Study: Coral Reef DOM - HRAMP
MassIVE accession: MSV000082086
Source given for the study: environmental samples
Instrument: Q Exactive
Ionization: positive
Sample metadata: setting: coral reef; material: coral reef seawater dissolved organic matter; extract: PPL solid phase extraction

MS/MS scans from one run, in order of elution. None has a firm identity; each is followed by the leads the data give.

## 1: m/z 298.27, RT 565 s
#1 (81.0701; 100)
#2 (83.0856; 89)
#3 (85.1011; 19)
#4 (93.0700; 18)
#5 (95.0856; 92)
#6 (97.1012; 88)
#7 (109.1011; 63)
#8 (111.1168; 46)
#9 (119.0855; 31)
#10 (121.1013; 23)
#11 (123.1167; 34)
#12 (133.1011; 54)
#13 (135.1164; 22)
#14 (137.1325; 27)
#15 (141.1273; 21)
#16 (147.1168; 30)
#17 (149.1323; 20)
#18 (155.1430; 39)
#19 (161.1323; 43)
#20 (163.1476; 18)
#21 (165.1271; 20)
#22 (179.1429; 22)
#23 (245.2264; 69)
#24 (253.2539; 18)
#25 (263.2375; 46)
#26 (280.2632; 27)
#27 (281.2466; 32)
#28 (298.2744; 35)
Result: By mass alone: 97.1012 C7H13+, 95.0856 C7H11+, 93.0700 C7H9+, 85.1011 C6H13+, 83.0856 C6H11+, 81.0701 C6H9+. Formula: undetermined. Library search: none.

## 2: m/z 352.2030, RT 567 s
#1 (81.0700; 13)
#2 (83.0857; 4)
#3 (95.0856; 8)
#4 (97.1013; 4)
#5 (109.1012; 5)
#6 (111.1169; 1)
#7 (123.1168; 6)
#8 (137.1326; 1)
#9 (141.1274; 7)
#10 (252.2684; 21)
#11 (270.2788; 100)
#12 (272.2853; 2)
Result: By mass alone: 141.1274 C9H17O+, 123.1168 C9H15+, 109.1012 C8H13+, 95.0856 C7H11+, 81.0700 C6H9+. Formula: undetermined. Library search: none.

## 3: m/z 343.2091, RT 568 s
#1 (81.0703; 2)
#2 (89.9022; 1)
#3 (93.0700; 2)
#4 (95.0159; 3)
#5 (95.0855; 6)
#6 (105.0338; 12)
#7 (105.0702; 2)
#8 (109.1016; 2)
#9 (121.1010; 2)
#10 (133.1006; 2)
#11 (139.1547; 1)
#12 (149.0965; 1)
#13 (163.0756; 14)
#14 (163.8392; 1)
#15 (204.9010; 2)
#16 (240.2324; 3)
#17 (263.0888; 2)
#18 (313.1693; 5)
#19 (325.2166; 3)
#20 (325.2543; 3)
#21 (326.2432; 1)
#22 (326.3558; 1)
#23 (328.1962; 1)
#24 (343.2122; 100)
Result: By mass alone: 149.0965 C10H13O+, 133.1006 C10H13+, 121.1010 C9H13+, 109.1016 C8H13+, 105.0702 C8H9+, 95.0855 C7H11+, 93.0700 C7H9+, 81.0703 C6H9+. Formula: undetermined. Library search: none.

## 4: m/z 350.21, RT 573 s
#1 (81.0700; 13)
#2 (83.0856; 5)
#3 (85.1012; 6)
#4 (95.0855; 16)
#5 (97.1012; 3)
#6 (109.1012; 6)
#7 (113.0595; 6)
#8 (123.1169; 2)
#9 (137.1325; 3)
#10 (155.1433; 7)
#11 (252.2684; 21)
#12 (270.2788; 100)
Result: By mass alone: 155.1433 C10H19O+, 113.0595 C6H9O2+, 109.1012 C8H13+, 95.0855 C7H11+, 85.1012 C6H13+, 81.0700 C6H9+. Formula: undetermined. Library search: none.

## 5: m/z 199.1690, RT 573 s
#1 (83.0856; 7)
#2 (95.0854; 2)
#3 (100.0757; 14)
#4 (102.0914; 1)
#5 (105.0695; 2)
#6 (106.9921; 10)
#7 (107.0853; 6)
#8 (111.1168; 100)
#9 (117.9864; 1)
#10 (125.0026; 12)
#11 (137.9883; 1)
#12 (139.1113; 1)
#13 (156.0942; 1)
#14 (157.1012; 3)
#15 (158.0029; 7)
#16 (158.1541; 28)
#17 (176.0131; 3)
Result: By mass alone: 158.1541 C9H20NO+, 111.1168 C8H15+, 83.0856 C6H11+. Formula: undetermined. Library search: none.

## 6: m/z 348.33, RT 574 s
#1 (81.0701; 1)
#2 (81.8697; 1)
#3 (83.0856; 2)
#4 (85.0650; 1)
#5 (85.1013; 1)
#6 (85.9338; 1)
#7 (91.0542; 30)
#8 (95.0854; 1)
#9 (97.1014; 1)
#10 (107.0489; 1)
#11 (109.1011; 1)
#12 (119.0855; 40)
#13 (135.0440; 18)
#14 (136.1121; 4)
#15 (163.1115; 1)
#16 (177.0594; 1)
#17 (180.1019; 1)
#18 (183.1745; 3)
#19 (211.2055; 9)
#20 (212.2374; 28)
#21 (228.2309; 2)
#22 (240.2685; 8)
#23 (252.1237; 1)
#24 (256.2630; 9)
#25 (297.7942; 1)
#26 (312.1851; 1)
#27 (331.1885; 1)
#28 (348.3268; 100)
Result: By mass alone: 136.1121 C9H14N+, 119.0855 C9H11+, 91.0542 C7H7+. Possible markers: 91.0542 (benzyl or tropylium). Formula: undetermined. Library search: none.

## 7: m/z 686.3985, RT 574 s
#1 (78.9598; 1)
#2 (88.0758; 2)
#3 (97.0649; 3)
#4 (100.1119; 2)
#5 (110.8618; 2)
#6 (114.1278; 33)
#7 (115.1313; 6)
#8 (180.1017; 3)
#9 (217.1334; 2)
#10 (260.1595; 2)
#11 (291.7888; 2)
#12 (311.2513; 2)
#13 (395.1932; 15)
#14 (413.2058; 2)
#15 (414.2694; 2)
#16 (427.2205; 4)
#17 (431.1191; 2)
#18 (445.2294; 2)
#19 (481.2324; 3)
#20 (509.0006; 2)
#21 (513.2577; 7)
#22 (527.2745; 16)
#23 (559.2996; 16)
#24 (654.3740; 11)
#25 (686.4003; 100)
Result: By mass alone: 114.1278 C7H16N+, 100.1119 C6H14N+, 97.0649 C6H9O+, 88.0758 C4H10NO+. Formula: undetermined. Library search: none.

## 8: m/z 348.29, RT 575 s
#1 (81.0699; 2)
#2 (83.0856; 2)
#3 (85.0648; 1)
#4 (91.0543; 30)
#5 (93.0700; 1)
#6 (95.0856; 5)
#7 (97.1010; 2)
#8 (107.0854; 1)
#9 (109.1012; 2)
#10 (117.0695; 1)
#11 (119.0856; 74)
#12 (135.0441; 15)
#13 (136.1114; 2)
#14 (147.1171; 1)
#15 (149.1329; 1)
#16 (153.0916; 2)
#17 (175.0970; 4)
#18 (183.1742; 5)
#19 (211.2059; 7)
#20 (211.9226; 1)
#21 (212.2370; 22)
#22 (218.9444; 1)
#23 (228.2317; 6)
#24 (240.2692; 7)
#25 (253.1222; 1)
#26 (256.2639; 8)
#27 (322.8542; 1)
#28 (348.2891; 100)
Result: By mass alone: 119.0856 C9H11+, 95.0856 C7H11+, 91.0543 C7H7+. Possible markers: 91.0543 (benzyl or tropylium). Formula: undetermined. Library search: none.

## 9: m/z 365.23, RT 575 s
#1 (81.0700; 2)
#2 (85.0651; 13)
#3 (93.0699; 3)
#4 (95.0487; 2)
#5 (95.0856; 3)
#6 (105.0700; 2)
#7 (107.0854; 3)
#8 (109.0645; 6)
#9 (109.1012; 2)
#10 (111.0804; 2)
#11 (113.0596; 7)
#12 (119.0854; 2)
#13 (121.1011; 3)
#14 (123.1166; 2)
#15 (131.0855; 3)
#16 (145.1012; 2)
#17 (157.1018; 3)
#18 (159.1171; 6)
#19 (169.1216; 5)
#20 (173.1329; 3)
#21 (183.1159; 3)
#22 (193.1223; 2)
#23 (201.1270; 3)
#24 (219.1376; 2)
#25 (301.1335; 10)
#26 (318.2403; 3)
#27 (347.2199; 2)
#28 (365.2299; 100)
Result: By mass alone: 173.1329 C13H17+, 159.1171 C12H15+, 157.1018 C12H13+, 145.1012 C11H13+, 131.0855 C10H11+, 123.1166 C9H15+, 121.1011 C9H13+, 119.0854 C9H11+, 113.0596 C6H9O2+, 111.0804 C7H11O+, 109.1012 C8H13+, 109.0645 C7H9O+, 107.0854 C8H11+, 105.0700 C8H9+, 95.0856 C7H11+, 93.0699 C7H9+, 85.0651 C5H9O+, 81.0700 C6H9+. Formula: undetermined. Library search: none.

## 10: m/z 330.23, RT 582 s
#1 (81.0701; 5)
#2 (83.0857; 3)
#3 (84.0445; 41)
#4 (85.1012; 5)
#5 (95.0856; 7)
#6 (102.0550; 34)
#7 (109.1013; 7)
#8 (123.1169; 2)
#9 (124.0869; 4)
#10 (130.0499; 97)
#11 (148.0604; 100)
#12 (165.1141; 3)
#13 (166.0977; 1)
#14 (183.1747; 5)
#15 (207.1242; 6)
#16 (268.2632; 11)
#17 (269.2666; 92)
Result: By mass alone: 130.0499 C5H8NO3+, 109.1013 C8H13+, 102.0550 C4H8NO2+, 95.0856 C7H11+, 84.0445 C4H6NO+. Possible markers: 84.0445 (glutamate or glutamine fragment). Formula: undetermined. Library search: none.

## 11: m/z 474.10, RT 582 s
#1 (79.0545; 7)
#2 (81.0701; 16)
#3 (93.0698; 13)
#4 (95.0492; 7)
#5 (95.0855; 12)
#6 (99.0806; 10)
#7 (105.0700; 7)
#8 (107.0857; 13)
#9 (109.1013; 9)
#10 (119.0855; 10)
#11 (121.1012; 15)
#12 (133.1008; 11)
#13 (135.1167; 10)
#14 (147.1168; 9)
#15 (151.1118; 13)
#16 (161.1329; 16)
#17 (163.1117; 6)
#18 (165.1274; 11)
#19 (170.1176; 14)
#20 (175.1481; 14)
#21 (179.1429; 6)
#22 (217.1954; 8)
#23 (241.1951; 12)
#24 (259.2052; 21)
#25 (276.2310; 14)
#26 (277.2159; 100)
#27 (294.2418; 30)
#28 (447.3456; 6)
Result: By mass alone: 170.1176 C9H16NO2+, 165.1274 C11H17O+, 163.1117 C11H15O+, 161.1329 C12H17+, 151.1118 C10H15O+, 147.1168 C11H15+, 135.1167 C10H15+, 133.1008 C10H13+, 121.1012 C9H13+, 119.0855 C9H11+, 109.1013 C8H13+, 107.0857 C8H11+, 105.0700 C8H9+, 99.0806 C6H11O+, 95.0855 C7H11+, 95.0492 C6H7O+, 93.0698 C7H9+, 81.0701 C6H9+, 79.0545 C6H7+. Formula: undetermined. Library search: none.

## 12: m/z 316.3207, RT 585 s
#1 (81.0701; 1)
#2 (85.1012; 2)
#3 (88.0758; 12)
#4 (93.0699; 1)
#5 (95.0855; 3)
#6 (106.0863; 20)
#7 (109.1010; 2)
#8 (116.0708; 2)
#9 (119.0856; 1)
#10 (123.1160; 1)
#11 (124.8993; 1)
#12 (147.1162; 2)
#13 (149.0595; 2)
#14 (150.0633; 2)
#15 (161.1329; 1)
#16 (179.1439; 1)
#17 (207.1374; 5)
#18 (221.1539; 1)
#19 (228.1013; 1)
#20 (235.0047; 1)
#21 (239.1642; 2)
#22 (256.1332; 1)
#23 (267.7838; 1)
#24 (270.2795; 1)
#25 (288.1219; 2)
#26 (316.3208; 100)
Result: By mass alone: 116.0708 C5H10NO2+, 109.1010 C8H13+, 106.0863 C4H12NO2+, 95.0855 C7H11+, 88.0758 C4H10NO+, 85.1012 C6H13+, 81.0701 C6H9+. Formula: undetermined. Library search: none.

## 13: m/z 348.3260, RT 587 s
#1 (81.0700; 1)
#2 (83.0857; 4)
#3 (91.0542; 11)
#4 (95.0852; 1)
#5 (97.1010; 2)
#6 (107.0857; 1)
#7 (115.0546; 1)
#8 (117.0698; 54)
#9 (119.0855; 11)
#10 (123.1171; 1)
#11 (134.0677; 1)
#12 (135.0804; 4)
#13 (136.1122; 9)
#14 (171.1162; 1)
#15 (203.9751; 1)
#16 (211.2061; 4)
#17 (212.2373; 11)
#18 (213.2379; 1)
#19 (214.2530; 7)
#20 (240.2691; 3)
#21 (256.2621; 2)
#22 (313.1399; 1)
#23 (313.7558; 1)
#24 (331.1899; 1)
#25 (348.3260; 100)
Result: By mass alone: 136.1122 C9H14N+, 135.0804 C9H11O+, 119.0855 C9H11+, 117.0698 C9H9+, 91.0542 C7H7+, 83.0857 C6H11+. Possible markers: 91.0542 (benzyl or tropylium). Formula: undetermined. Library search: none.

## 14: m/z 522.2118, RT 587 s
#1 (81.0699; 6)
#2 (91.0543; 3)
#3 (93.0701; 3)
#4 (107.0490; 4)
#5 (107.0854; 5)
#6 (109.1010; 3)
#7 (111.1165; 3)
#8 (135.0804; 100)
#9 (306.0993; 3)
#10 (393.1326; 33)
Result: By mass alone: 135.0804 C9H11O+, 81.0699 C6H9+. Formula: undetermined. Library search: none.

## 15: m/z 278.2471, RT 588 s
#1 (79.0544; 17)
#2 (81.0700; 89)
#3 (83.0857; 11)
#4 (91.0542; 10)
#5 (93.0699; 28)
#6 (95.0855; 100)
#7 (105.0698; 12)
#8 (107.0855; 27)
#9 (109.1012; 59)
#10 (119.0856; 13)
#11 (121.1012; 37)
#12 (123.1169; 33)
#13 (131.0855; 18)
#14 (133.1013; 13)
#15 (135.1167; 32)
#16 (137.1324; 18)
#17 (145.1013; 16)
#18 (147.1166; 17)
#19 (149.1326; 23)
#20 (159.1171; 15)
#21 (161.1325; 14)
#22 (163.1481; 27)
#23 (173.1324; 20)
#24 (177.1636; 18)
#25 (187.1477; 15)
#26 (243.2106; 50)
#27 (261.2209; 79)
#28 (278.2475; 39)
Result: By mass alone: 163.1481 C12H19+, 161.1325 C12H17+, 149.1326 C11H17+, 147.1166 C11H15+, 137.1324 C10H17+, 135.1167 C10H15+, 133.1013 C10H13+, 123.1169 C9H15+, 121.1012 C9H13+, 119.0856 C9H11+, 109.1012 C8H13+, 107.0855 C8H11+, 105.0698 C8H9+, 95.0855 C7H11+, 93.0699 C7H9+, 91.0542 C7H7+, 83.0857 C6H11+, 81.0700 C6H9+, 79.0544 C6H7+. Formula: undetermined. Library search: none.

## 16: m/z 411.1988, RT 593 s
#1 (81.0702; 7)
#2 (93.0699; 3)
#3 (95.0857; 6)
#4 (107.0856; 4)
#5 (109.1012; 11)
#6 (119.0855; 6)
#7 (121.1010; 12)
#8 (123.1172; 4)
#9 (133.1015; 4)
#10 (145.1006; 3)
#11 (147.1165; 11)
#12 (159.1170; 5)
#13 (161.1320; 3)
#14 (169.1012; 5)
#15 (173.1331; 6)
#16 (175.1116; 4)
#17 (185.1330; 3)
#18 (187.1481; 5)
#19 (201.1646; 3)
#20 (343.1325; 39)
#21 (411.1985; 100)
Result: By mass alone: 173.1331 C13H17+, 169.1012 C13H13+, 161.1320 C12H17+, 159.1170 C12H15+, 147.1165 C11H15+, 145.1006 C11H13+, 133.1015 C10H13+, 123.1172 C9H15+, 121.1010 C9H13+, 119.0855 C9H11+, 109.1012 C8H13+, 107.0856 C8H11+, 95.0857 C7H11+, 93.0699 C7H9+, 81.0702 C6H9+. Formula: undetermined. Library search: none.

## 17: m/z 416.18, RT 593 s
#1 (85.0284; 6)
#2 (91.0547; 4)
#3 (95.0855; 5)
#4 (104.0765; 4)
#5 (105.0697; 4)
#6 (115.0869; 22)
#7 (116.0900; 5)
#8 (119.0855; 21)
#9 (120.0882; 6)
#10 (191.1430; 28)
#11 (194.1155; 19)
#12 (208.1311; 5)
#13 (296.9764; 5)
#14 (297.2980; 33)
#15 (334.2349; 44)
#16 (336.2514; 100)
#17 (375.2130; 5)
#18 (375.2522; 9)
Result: By mass alone: 119.0855 C9H11+, 115.0869 C5H11N2O+, 85.0284 C4H5O2+. Formula: undetermined. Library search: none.

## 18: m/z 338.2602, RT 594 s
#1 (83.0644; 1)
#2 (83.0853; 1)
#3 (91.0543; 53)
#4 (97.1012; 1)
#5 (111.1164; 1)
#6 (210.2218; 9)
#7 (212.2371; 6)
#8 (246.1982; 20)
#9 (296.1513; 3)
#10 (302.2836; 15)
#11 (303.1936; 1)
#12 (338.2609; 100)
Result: By mass alone: 91.0543 C7H7+. Possible markers: 91.0543 (benzyl or tropylium). Formula: undetermined. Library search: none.

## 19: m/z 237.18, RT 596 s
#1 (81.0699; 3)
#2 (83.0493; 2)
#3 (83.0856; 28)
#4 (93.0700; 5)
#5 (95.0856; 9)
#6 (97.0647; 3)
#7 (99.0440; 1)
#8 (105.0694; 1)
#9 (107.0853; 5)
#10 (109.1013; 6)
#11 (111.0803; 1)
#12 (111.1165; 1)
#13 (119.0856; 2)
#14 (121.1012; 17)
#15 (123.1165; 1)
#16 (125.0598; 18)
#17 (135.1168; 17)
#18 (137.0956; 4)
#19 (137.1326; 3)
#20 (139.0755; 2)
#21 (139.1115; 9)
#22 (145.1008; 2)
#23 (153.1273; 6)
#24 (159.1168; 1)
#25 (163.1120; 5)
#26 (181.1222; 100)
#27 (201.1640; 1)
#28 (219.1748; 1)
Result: Formula: undetermined. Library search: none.
